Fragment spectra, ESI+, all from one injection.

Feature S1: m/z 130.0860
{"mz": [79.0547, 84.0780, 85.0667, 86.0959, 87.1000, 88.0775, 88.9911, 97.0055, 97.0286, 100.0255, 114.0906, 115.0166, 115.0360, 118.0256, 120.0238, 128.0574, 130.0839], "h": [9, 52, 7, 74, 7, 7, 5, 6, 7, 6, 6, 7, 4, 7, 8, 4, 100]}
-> Ion C6H12NO2+, likely [M+H]+ of C6H11NO2; structure open. This scan alone may not settle the call. Elutes at 0.5 min.
Peak assignments: 130.0839: C6H12NO2+ precursor | 86.0959: C5H12N+

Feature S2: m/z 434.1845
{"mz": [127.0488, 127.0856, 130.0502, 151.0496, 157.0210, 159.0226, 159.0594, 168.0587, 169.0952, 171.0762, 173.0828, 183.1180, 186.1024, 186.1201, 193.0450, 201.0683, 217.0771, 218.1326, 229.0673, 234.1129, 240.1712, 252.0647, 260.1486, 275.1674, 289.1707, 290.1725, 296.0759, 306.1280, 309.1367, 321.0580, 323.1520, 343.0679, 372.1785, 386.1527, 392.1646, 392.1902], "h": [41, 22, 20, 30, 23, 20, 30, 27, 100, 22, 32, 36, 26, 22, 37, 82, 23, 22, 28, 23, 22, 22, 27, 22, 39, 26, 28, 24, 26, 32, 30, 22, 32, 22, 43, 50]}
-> Small ions: 127.0856 C6H11N2O+, 127.0488 C5H7N2O2+. Elutes at 0.6 min.

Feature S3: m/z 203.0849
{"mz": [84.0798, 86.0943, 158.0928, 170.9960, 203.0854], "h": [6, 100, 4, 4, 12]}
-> Tentative composition C8H15N2O2S+. This ion alone may not settle the call. Some main peaks are unassigned, so the spectrum may be mixed. Elutes at 0.6 min.

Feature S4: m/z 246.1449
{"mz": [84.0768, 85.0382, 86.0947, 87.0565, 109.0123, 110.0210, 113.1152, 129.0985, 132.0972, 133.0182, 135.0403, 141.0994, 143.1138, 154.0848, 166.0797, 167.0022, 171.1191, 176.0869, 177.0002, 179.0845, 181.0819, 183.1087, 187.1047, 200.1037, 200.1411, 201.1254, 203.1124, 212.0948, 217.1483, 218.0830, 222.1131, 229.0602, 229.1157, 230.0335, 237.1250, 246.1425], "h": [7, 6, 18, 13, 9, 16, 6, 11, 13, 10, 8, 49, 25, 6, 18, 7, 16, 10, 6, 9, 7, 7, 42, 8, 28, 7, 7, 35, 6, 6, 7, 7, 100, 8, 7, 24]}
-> [M+H]+ of C10H19N3O4; probably Asparaginyl-Isoleucine, CCC(C)C(NC(=O)C(N)CC(N)=O)C(=O)O or a near isomer. Elutes at 0.8 min.

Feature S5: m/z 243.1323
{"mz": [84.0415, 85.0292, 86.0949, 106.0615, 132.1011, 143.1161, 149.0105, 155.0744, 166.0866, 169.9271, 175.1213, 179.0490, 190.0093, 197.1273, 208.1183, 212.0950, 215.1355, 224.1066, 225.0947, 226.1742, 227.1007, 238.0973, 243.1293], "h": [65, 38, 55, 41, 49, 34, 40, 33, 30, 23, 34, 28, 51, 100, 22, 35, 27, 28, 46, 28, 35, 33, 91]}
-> Tentative composition C11H19N2O4+. This scan alone may not settle the call. Elutes at 0.9 min.

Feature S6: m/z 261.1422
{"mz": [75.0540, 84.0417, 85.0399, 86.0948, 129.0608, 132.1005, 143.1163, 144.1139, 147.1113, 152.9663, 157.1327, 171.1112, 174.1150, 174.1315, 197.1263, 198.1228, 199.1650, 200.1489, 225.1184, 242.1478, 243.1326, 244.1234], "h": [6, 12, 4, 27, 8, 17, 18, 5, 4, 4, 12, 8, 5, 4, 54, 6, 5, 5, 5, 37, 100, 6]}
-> Small ions: 157.1327 C8H17N2O+, 86.0948 C5H12N+, 75.0540 C2H7N2O+. Commonly read as 86.0948 (leucine or isoleucine immonium), though other structures fit. Elutes at 0.9 min.

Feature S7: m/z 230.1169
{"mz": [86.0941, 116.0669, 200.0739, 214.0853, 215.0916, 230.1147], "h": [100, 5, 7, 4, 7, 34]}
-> Tentative composition C14H16NO2+. This scan alone may not settle the call. Some main peaks are unassigned, so the spectrum may be mixed. Elutes at 1.3 min.

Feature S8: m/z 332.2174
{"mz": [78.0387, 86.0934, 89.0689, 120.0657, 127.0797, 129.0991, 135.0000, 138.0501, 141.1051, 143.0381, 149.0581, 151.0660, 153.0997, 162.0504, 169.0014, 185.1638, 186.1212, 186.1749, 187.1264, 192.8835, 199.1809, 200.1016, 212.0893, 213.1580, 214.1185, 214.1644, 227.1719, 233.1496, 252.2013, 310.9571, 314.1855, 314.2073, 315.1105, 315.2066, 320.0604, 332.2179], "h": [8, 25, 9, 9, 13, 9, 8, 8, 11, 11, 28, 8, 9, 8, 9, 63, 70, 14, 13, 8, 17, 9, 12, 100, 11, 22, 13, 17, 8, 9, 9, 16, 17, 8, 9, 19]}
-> Tentative composition C15H30N3O5+. Elutes at 1.7 min.
Structure candidates for C15H29N3O5 [M+H]+, most likely first: Leu-Val-Thr, CC(C)CC(N)C(=O)NC(C(=O)NC(C(=O)O)C(C)O)C(C)C 15% | Val-Leu-Thr, CC(C)CC(NC(=O)C(N)C(C)C)C(=O)NC(C(=O)O)C(C)O 4% | Ile-Leu-Ser, CCC(C)C(N)C(=O)NC(CC(C)C)C(=O)NC(CO)C(=O)O 4% | none of these 77%
Peak assignments: 332.2179: C15H30N3O5+ precursor | 233.1496: C13H19N3O+• | 213.1580: C11H21N2O2+ | 200.1016: C8H14N3O3+ | 186.1212: C8H16N3O2+ | 185.1638: C10H21N2O+ | 162.0504: C4H8N3O4+ | 149.0581: C9H9O2+

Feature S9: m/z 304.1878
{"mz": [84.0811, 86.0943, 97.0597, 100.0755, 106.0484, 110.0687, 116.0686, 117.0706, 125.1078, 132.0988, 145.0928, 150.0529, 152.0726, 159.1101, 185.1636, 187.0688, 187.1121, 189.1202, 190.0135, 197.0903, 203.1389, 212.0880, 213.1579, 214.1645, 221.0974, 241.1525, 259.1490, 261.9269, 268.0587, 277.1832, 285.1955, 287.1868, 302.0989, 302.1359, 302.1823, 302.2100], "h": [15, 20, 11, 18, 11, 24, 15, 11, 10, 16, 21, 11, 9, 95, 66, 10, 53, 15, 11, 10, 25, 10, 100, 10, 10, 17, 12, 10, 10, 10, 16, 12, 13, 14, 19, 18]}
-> Small ions: 116.0686 C5H10NO2+, 106.0484 C3H8NO3+, 100.0755 C5H10NO+. Elutes at 1.7 min.

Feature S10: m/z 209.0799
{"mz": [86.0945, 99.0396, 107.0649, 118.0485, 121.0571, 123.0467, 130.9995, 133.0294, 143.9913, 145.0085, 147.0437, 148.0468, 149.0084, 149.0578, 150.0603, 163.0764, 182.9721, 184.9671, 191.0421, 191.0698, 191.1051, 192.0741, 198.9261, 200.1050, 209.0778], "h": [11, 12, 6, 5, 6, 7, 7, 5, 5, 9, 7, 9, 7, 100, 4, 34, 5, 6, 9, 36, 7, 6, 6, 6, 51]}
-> Losses from the precursor: C2H4O2 to 149.0578. Elutes at 1.8 min.

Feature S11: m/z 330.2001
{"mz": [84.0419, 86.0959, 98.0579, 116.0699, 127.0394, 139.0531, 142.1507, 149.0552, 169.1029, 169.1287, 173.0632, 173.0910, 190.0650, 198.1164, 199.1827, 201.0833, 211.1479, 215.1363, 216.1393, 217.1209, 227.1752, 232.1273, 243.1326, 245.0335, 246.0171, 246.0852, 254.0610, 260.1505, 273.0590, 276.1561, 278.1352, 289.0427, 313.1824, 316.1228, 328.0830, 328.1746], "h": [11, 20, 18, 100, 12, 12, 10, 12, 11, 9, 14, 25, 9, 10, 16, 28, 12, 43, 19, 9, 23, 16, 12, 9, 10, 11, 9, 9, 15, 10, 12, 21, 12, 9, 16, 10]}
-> Small ions: 116.0699 C5H10NO2+, 86.0959 C5H12N+. Commonly read as 86.0959 (leucine or isoleucine immonium), though other structures fit. Elutes at 1.9 min.

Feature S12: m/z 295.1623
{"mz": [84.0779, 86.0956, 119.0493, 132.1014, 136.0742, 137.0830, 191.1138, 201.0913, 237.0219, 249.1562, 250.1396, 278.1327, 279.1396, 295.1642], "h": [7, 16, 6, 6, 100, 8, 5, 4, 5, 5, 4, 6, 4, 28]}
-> Small ions: 132.1014 C6H14NO2+, 86.0956 C5H12N+. Commonly read as 86.0956 (leucine or isoleucine immonium), though other structures fit. Elutes at 2.1 min.

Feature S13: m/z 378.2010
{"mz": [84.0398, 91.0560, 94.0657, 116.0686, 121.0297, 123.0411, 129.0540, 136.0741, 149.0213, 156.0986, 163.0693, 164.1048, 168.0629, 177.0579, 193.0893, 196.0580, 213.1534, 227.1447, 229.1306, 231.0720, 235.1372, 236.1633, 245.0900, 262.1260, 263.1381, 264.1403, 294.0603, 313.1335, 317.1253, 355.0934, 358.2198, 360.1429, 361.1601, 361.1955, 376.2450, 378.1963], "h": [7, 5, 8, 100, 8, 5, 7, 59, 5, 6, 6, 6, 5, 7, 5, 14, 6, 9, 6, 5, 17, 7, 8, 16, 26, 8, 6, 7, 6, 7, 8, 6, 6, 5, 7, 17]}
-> Ion C19H28N3O5+, likely [M+H]+ of C19H27N3O5; structure open. Likely class: Carboxylic acids and derivatives. Elutes at 2.1 min.
Structure candidates for C19H27N3O5 [M+H]+, most likely first: Tyr-Val-Pro, CC(C)C(NC(=O)C(N)Cc1ccc(O)cc1)C(=O)N1CCCC1C(=O)O 21% | Val-Tyr-Pro, CC(C)C(N)C(=O)NC(Cc1ccc(O)cc1)C(=O)N1CCCC1C(=O)O 20% | none of these 59%
Peak assignments: 378.1963: C19H28N3O5+ precursor | 263.1381: C14H19N2O3+ | 245.0900: C13H13N2O3+ | 236.1633: C14H22NO2+ | 229.1306: C14H17N2O+ | 196.0580: C9H10NO4+ | 164.1048: C10H14NO+ | 163.0693: C5H11N2O4+ | 149.0213: C8H5O3+ | 136.0741: C8H10NO+ | 129.0540: C6H9O3+ | 116.0686: C5H10NO2+

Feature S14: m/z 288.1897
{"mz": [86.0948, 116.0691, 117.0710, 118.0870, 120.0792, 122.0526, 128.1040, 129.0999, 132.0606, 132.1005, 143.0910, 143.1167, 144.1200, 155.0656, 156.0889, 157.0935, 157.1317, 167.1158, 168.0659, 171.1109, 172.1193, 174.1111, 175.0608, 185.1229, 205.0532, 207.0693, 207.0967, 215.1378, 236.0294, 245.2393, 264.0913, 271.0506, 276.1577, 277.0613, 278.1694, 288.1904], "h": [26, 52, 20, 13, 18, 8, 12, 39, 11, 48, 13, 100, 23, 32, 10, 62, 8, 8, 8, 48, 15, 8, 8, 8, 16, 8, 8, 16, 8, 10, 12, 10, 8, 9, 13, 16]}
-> Tentative composition C13H26N3O4+. This scan alone may not settle the call. Elutes at 2.2 min.
Structure candidates for C13H25N3O4 [M+H]+, most likely first: Leu-Gly-Val, CC(C)CC(N)C(=O)NCC(=O)NC(C(=O)O)C(C)C 11% | Gly-Ile-Val, CCC(C)C(NC(=O)CN)C(=O)NC(C(=O)O)C(C)C 9% | Gly-Leu-Val, CC(C)CC(NC(=O)CN)C(=O)NC(C(=O)O)C(C)C 8% | Gly-Val-Leu, CC(C)CC(NC(=O)C(NC(=O)CN)C(C)C)C(=O)O 3% | none of these 69%
Peak assignments: 288.1904: C13H26N3O4+ precursor | 215.1378: C10H19N2O3+ | 174.1111: C8H16NO3+ | 171.1109: C8H15N2O2+ | 167.1158: C9H15N2O+ | 157.1317: C8H17N2O+ | 143.1167: C7H15N2O+ | 132.1005: C6H14NO2+ | 120.0792: C8H10N+ | 116.0691: C5H10NO2+ | 86.0948: C5H12N+

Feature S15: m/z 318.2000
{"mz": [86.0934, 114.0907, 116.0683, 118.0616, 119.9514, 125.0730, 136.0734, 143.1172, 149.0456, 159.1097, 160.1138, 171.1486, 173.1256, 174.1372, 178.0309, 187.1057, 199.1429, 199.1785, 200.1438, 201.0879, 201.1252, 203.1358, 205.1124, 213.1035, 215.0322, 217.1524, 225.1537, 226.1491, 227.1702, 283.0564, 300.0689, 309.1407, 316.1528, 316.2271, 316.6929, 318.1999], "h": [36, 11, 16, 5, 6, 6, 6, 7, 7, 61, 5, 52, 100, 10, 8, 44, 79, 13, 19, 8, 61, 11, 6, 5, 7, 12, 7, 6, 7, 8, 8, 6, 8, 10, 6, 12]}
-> Ion C14H28N3O5+, likely [M+H]+ of C14H27N3O5; structure open. This scan alone may not settle the call. Elutes at 2.3 min.
Structure candidates for C14H27N3O5 [M+H]+, most likely first: Ser-Val-Ile, CCC(C)C(NC(=O)C(NC(=O)C(N)CO)C(C)C)C(=O)O 12% | Ser-Ile-Val, CCC(C)C(NC(=O)C(N)CO)C(=O)NC(C(=O)O)C(C)C 7% | Ser-Val-Leu, CC(C)CC(NC(=O)C(NC(=O)C(N)CO)C(C)C)C(=O)O 5% | Leu-Ser-Val, CC(C)CC(N)C(=O)NC(CO)C(=O)NC(C(=O)O)C(C)C 4% | Ser-Leu-Val, CC(C)CC(NC(=O)C(N)CO)C(=O)NC(C(=O)O)C(C)C 3% | none of these 69%
Peak assignments: 318.1999: C14H28N3O5+ precursor | 217.1524: C10H21N2O3+ | 201.1252: C12H15N3+• | 199.1785: C11H23N2O+ | 199.1429: C10H19N2O2+ | 187.1057: C8H15N2O3+ | 171.1486: C9H19N2O+ | 143.1172: C7H15N2O+ | 114.0907: C6H12NO+

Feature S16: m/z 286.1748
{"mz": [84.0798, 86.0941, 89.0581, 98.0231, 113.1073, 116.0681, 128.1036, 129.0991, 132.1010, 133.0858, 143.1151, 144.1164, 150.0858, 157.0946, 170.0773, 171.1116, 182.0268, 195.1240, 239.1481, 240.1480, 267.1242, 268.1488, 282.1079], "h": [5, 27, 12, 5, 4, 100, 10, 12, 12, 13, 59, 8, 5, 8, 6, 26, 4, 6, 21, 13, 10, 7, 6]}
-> Tentative composition C13H24N3O4+. This scan alone may not settle the call. Some main peaks are unassigned, so the spectrum may be mixed. Elutes at 2.3 min.

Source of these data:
Sample origin: Homo sapiens
Instrument: maXis impact HD
Sample: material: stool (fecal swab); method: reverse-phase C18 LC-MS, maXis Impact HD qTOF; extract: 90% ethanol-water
Data set: American Gut Phase 1 - Metabolomics
